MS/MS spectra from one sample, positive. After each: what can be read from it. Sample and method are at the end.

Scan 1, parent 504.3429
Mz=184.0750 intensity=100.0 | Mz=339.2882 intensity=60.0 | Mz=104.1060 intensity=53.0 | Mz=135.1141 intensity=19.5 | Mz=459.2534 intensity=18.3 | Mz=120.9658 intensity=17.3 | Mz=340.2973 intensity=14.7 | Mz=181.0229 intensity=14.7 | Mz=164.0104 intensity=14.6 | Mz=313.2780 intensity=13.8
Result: Likely formula C26H50NO6P ([M+H]+, ion C26H51NO6P+). Class: Glycerophospholipids. This scan alone may not settle the call. It comes off at 399 s.
Peak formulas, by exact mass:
104.1060 C5H14NO+
164.0104 C4H7NO4P+
184.0750 C12H10NO+
339.2882 C21H39O3+

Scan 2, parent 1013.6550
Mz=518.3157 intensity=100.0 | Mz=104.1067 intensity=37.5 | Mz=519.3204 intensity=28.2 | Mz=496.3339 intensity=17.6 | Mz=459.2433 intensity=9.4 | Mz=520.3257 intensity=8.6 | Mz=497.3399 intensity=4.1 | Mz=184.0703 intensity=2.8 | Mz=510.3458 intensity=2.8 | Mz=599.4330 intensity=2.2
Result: The ion is C48H100N2NaO14P2+. It comes off at 402 s.

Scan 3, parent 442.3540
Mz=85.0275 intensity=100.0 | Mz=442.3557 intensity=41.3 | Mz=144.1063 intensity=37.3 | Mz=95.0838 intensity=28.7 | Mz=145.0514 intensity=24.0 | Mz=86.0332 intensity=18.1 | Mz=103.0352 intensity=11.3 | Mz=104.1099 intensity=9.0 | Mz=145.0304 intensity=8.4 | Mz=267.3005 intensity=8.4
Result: By mass alone: 85.0275 C4H5O2+. It comes off at 413 s.

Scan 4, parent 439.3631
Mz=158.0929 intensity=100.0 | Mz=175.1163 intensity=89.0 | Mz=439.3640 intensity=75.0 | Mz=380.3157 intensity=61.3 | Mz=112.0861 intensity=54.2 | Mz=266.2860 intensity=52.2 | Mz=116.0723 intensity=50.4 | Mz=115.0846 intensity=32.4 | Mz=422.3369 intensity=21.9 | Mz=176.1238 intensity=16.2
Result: Neutral losses: NH3 to 422.3369. By mass alone: 112.0861 C5H10N3+. It comes off at 421 s.

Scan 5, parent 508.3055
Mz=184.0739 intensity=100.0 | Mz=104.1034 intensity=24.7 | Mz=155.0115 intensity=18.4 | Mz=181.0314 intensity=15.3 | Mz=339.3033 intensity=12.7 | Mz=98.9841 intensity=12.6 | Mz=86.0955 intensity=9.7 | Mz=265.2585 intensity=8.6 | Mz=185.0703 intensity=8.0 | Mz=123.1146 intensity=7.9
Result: Likely formula C24H46NO8P ([M+H]+, ion C24H47NO8P+). Class: Glycerophospholipids. This scan alone may not settle the call. It comes off at 430 s.
Peak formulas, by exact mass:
86.0955 C5H12N+
98.9841 H4O4P+
184.0739 C5H15NO4P+

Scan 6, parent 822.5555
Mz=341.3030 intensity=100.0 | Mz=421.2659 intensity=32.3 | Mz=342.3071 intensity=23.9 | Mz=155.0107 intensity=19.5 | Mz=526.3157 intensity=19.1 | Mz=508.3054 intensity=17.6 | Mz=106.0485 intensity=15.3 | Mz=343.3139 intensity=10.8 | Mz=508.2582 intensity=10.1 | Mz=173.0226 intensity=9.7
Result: Likely formula C42H80NO12P ([M+H]+, ion C42H81NO12P+). It comes off at 437 s.
Peak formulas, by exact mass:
155.0107 C3H8O5P+
341.3030 C21H41O3+
508.3054 C24H47NO8P+
526.3157 C24H49NO9P+

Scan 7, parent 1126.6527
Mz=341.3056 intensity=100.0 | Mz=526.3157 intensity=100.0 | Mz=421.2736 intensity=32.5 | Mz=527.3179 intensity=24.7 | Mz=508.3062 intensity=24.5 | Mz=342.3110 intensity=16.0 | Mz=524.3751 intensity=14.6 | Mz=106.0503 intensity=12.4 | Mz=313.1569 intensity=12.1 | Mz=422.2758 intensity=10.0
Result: By mass alone: 106.0503 C3H8NO3+. It comes off at 438 s.

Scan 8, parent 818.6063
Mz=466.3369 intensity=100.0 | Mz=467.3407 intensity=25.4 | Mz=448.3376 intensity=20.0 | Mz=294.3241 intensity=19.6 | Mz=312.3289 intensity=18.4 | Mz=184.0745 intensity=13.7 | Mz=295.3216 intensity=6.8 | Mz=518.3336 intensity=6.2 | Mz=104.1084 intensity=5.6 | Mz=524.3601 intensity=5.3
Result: Best ion formula, uncertain: C48H85NO7P+. It comes off at 448 s.
Peak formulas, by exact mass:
184.0745 C12H10NO+

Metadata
Organism or sample type: Mus musculus
MS platform: maXis
Background: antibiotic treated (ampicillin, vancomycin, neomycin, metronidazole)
Health: healthy
Extract: methanol-water (7:3)
Material: stomach
Treatment: gavage of Tyrosocholic acid
Method: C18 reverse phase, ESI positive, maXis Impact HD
Project: Antibiotic Mice All Tissue
